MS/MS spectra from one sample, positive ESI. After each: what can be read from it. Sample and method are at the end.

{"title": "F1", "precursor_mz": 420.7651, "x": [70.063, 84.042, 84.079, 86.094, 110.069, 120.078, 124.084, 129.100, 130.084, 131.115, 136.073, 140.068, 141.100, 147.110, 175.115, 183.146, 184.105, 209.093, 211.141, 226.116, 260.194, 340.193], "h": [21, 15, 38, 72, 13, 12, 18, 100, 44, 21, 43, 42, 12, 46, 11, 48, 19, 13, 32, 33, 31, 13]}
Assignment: Low-mass fragments fit 84.079 C5H10N+, 70.063 C4H8N+. No confident formula. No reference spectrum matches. Retention time: 3.0 min.

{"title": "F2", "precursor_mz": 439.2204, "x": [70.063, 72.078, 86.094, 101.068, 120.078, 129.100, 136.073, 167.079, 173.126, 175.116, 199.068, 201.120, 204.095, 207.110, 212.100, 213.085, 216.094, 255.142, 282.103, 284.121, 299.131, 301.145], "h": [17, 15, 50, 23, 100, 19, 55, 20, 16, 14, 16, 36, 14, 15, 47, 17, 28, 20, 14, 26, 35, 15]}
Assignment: Low-mass fragments fit 86.094 C5H12N+, 70.063 C4H8N+. No confident formula. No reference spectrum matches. Retention time: 3.0 min.

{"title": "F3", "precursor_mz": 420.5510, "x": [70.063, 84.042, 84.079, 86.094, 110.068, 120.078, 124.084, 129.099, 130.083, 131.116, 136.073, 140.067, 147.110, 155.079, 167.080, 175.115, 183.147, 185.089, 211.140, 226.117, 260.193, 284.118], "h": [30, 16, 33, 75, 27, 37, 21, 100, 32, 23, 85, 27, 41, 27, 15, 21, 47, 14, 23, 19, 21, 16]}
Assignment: Low-mass fragments fit 147.110 C6H15N2O2+, 86.094 C5H12N+, 84.079 C5H10N+, 70.063 C4H8N+. No confident formula. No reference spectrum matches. Retention time: 3.0 min.

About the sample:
Organism or sample type: Mus musculus
MS platform: maXis
Health: unhealthy (Salmonella infected)
Extract: 50% methanol
Sex: female
Time: day 15
Treatment: Salmonella infection
Method: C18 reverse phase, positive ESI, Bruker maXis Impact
Material: feces
Dataset: SEED - Mouse Fecal Samples
